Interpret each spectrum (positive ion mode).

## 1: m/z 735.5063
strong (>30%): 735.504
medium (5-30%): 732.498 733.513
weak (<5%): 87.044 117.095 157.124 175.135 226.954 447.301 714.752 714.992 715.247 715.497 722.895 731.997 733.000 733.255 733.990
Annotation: Neutral losses: HF to 715.497. Fragments with one fitting formula: 87.044 C4H7O2+. Formula: undetermined. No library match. It comes off at 9.5 min.

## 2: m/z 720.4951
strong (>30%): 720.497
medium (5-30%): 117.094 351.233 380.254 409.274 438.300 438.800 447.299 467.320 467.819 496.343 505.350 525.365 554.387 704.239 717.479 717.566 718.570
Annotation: Tentative formulas, best first: C41H71NO7P+, score 0.18. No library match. It comes off at 9.5 min.

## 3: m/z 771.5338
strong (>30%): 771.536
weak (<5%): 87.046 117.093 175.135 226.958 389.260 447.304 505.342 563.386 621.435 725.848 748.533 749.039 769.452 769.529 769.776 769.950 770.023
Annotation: Fragments with one fitting formula: 87.046 C4H7O2+. Formula: undetermined. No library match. It comes off at 9.7 min.

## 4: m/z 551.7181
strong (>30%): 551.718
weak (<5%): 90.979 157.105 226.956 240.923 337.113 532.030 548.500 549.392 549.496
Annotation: Likely inorganic or metal-containing ion. This scan alone may not settle the call. It comes off at 9.7 min.

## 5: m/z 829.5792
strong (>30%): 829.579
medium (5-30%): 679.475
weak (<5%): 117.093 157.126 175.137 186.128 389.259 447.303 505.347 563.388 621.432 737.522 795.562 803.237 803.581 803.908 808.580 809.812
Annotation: Fragments with one fitting formula: 117.093 C6H13O2+. Formula: undetermined. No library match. It comes off at 10.1 min.

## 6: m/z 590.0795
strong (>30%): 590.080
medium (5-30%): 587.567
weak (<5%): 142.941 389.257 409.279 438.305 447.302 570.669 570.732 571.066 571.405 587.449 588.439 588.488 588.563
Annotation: Likely inorganic or metal-containing ion. It comes off at 10.1 min.

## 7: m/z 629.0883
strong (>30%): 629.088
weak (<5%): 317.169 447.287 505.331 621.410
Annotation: Likely inorganic or metal-containing ion. This scan alone may not settle the call. It comes off at 10.7 min.

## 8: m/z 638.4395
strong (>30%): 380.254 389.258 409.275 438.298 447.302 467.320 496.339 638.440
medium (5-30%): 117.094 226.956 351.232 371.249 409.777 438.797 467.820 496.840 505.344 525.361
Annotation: Tentative formulas, best first: C39H60NO6+, score 0.08. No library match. It comes off at 11.0 min.

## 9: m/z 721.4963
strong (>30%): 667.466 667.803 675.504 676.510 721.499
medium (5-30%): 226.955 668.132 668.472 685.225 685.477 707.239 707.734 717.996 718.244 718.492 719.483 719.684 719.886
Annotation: Neutral losses: 2 H2O to 685.477, 3 H2O to 667.466. Formula: undetermined. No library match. It comes off at 11.2 min.

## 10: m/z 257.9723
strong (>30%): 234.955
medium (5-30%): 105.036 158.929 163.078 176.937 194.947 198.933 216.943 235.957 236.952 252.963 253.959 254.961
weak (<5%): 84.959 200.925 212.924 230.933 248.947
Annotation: Likely inorganic or metal-containing ion. It comes off at 12.5 min.

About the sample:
Species: Homo sapiens
Mass spectrometer: impact
Preparation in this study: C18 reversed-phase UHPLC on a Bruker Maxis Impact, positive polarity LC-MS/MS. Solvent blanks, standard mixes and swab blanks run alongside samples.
Material: Stool
Method: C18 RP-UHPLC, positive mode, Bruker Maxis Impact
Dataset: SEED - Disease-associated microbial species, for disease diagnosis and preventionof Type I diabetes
